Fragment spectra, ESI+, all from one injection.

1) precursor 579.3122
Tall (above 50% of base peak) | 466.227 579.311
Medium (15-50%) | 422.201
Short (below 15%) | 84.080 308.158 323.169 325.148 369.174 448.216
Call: Unknown. Observed at 4.0 min.

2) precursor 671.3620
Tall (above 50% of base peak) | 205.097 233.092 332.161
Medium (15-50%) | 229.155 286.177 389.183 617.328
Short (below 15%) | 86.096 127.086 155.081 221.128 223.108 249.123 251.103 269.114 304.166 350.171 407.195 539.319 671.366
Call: Mass differences fit 3 H2O to 617.328. Small ions: 155.081 C7H11N2O2+, 127.086 C6H11N2O+, 86.096 C5H12N+. Observed at 4.0 min.

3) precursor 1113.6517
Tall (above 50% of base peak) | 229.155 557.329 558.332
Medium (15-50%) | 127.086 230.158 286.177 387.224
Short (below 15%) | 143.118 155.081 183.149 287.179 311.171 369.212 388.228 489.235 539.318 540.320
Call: The ion at 557.329 would be the monomer if this is a proton-bound dimer. Small ions: 155.081 C7H11N2O2+, 143.118 C7H15N2O+, 127.086 C6H11N2O+. Observed at 4.0 min.

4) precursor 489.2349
Tall (above 50% of base peak) | 72.081 [C4H10N+ (piece *CCCCN)] 84.081 [C5H10N+]
Medium (15-50%) | 89.107 [C4H13N2+ (piece *NCCCCN)] 220.097 [C12H14NO3+] 353.219 [C17H29N4O4+] 489.235 [C24H33N4O7+ (precursor)]
Short (below 15%) | 129.102 [C6H13N2O+] 137.024 [C7H5O3+ (piece *C(=O)c1cccc(O)c1O)] 217.203 [C10H25N4O+] 401.135 [C20H21N2O7+ (piece *C(=O)C(CCCCNC(=O)c1cccc(O)c1O)NC(=O)c1cccc(O)c1O)]
Call: [M+H]+ of C24H32N4O7, probably Cepaciachelin, NCCCCNC(=O)C(CCCCNC(=O)c1cccc(O)c1O)NC(=O)c1cccc(O)c1O. (p = 0.73). Observed at 4.0 min.
Ranked candidates for C24H32N4O7 [M+H]+: Cepaciachelin, NCCCCNC(=O)C(CCCCNC(=O)c1cccc(O)c1O)NC(=O)c1cccc(O)c1O 0.73 | not listed 0.27

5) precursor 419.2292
Tall (above 50% of base peak) | 70.065 [C4H8N+] 263.139 [C14H19N2O3+]
Medium (15-50%) | 127.087 [C6H11N2O+]
Short (below 15%) | 72.081 [C4H10N+] 120.081 [C8H10N+] 155.081 [C7H11N2O2+] 320.160 [C16H22N3O4+ (C5H9NO lost)]
Call: Ion C21H31N4O5+, likely [M+H]+ of C21H30N4O5; structure open. This scan alone may not settle the call. (p = 0.91). Observed at 4.0 min.
Ranked candidates for C21H30N4O5 [M+H]+: CC(C)C(NC(=O)C1CCCN1C(=O)CN)C(=O)NC(Cc1ccccc1)C(=O)O (in silico) 0.15 | not listed 0.85

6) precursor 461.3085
Tall (above 50% of base peak) | 70.065 [C4H8N+]
Medium (15-50%) | 86.071 [C3H8N3+] 86.096 [C5H12N+] 87.079 112.087 [C5H10N3+]
Short (below 15%) | 88.087 [C3H10N3+] 99.092 [C5H11N2+] 110.071 [C5H8N3+] 120.081 [C8H10N+] 132.065 [C5H10NO3+] 223.156 [C11H19N4O+] 286.175 342.237 355.245 [C16H31N6O3+] 461.307 [C20H41N6O6+ (precursor)]
Call: Best ion formula, uncertain: C20H41N6O6+. This ion alone may not settle the call. (p = 0.83). Observed at 4.1 min.

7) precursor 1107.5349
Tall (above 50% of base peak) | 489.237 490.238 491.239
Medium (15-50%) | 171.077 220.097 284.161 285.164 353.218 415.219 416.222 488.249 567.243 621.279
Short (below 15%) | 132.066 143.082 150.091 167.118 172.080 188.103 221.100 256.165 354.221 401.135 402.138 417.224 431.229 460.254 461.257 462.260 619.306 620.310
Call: Small ions: 171.077 C7H11N2O3+, 167.118 C9H15N2O+, 150.091 C9H12NO+, 143.082 C6H11N2O2+. Observed at 4.1 min.

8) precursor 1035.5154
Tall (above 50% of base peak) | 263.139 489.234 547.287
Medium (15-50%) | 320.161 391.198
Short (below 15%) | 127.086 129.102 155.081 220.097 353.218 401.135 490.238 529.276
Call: Small ions: 155.081 C7H11N2O2+, 129.102 C6H13N2O+, 127.086 C6H11N2O+. Observed at 4.1 min.

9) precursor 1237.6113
Tall (above 50% of base peak) | 171.077 [C7H11N2O3+] 284.161 415.220 488.250
Medium (15-50%) | 188.103 [C7H14N3O3+] 460.256 619.309
Short (below 15%) | 120.081 [C8H10N+] 132.066 [C5H10NO3+] 143.082 [C6H11N2O2+] 177.102 [C10H13N2O+] 245.151 256.166 [C12H22N3O3+] 341.182 375.167
Call: Ion C58H85N12O18+, likely [2M+H]+ of C29H42N6O9; structure open. This ion alone may not settle the call. (p = 0.89). Observed at 4.1 min.

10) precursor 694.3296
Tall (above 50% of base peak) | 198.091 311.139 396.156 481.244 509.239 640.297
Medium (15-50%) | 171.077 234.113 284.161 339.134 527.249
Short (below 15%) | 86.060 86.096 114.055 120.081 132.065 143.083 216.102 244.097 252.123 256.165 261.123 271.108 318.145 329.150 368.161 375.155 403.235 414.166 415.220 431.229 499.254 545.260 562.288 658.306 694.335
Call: Mass differences fit 2 H2O to 658.306, 3 H2O to 640.297. Small ions: 132.065 C5H10NO3+, 120.081 C8H10N+, 114.055 C5H8NO2+, 86.096 C5H12N+, 86.060 C4H8NO+. Observed at 4.1 min.

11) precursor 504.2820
Tall (above 50% of base peak) | 72.081 [C4H10N+] 127.087 [C6H11N2O+] 354.223
Medium (15-50%) | 70.065 [C4H8N+] 84.081 [C5H10N+] 86.096 [C5H12N+] 89.107 [C4H13N2+] 129.102 [C6H13N2O+] 159.092 [C10H11N2+] 187.087 [C11H11N2O+] 217.203 [C10H25N4O+] 258.161 [C15H20N3O+] 286.156 353.220
Short (below 15%) | 73.084 85.084 99.092 [C5H11N2+] 110.071 [C5H8N3+] 120.081 [C8H10N+] 130.065 [C9H8N+] 130.106 132.081 [C9H10N+] 137.023 [C7H5O3+] 183.150 [C10H19N2O+] 213.139 [C14H17N2+] 218.206 219.135 [C9H19N2O4+] 263.140 [C14H19N2O3+] 272.177
Call: Best ion formula, uncertain: C25H38N5O6+. (p = 0.61). Observed at 4.1 min.
Ranked candidates for C25H37N5O6 [M+H]+: Serine, L-valyl-tryptophyl-isoleucyl-, CCC(C)C(NC(=O)C(Cc1c[nH]c2ccccc12)NC(=O)C(N)C(C)C)C(=O)NC(CO)C(=O)O 0.17 | not listed 0.83

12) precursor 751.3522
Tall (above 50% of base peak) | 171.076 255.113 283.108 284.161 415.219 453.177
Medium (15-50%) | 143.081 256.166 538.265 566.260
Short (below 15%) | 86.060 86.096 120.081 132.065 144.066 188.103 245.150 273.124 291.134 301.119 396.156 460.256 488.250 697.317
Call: Small ions: 171.076 C7H11N2O3+, 144.066 C6H10NO3+, 143.081 C6H11N2O2+, 132.065 C5H10NO3+, 120.081 C8H10N+, 86.096 C5H12N+, 86.060 C4H8NO+. Observed at 4.1 min.

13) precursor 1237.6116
Tall (above 50% of base peak) | 171.076 [C7H11N2O3+] 284.161 415.220 488.250 489.251
Medium (15-50%) | 143.081 [C6H11N2O2+] 172.080 188.103 [C7H14N3O3+] 255.113 [C15H15N2O2+] 256.166 [C12H22N3O3+] 283.108 [C16H15N2O3+] 285.164 416.223 417.225 453.177 460.256 461.259 490.255 566.261 567.245 619.308 620.310 621.284 697.318
Short (below 15%) | 120.081 [C8H10N+] 132.065 [C5H10NO3+] 150.091 [C9H12NO+] 167.118 [C9H15N2O+] 177.102 [C10H13N2O+] 245.151 341.182 375.167 431.229 462.261 538.266 751.350
Call: Ion C58H85N12O18+, likely [2M+H]+ of C29H42N6O9; structure open. This ion alone may not settle the call. (p = 0.83). Observed at 4.1 min.

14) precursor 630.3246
Tall (above 50% of base peak) | 127.087 [C6H11N2O+] 155.082 [C7H11N2O2+] 320.161
Medium (15-50%) | 120.081 [C8H10N+] 169.134 [C9H17N2O+] 217.134 [C13H17N2O+] 223.108 [C11H15N2O3+] 237.197 [C14H25N2O+] 302.151 [C16H20N3O3+] 377.183 [C18H25N4O5+] 630.325 [C30H44N7O8+ (precursor)]
Short (below 15%) | 84.081 [C5H10N+] 86.060 [C4H8NO+] 86.096 [C5H12N+] 116.071 [C5H10NO2+] 171.077 [C7H11N2O3+] 183.150 [C10H19N2O+] 197.129 [C10H17N2O2+] 212.104 [C9H14N3O3+] 220.170 [C14H22NO+] 226.156 [C11H20N3O2+] 236.140 [C12H18N3O2+] 245.129 [C14H17N2O2+] 254.150 [C12H20N3O3+] 274.156 [C15H20N3O2+] 283.177 [C13H23N4O3+] 286.140 [C12H20N3O5+] 311.172 [C14H23N4O4+] 359.172 [C18H23N4O4+] 380.231 408.225 [C19H30N5O5+] 555.293 [C28H39N6O6+ (C2H5NO2 lost)]
Call: Best ion formula, uncertain: C30H44N7O8+. This spectrum alone may not be enough to confirm it. (p = 0.52). Observed at 4.2 min.
Ranked candidates for C30H43N7O8 [M+H]+: NCCCCC(NC(=O)C1CCC(=O)N1)C(=O)NC(Cc1ccccc1)C(=O)N1CCCC1C(=O)NC(CCC(N)=O)C(=O)O (in silico) 0.10 | not listed 0.90

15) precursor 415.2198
Tall (above 50% of base peak) | 130.097 [C5H12N3O+]
Medium (15-50%) | 70.065 [C4H8N+] 86.096 [C5H12N+] 143.082 [C6H11N2O2+] 171.077 [C7H11N2O3+]
Short (below 15%) | 71.049 [C4H7O+] 86.060 [C4H8NO+] 132.066 [C5H10NO3+] 199.181 [C11H23N2O+] 284.161 [C13H22N3O4+]
Call: Best ion formula, uncertain: C18H31N4O7+. May be an in-source fragment. (p = 0.85). Observed at 4.2 min.

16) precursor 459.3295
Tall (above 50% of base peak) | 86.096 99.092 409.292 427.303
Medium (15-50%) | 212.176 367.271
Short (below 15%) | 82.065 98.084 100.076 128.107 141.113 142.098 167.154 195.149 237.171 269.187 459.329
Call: Mass differences fit CH4O to 427.303. Small ions: 142.098 C6H12N3O+, 141.113 C6H13N4+, 128.107 C7H14NO+, 100.076 C5H10NO+, 99.092 C5H11N2+, 86.096 C5H12N+, 82.065 C5H8N+. Tentative formulas, best first: C21H43N6O5+ (score 0.37, explains 100%). Observed at 4.3 min.

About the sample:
Organism or sample type: Burkholderia
Instrument: Orbitrap ID-X
Method: Orbitrap ID-X LC-MS/MS
Extract: butanol
Medium: 2S4G
Study: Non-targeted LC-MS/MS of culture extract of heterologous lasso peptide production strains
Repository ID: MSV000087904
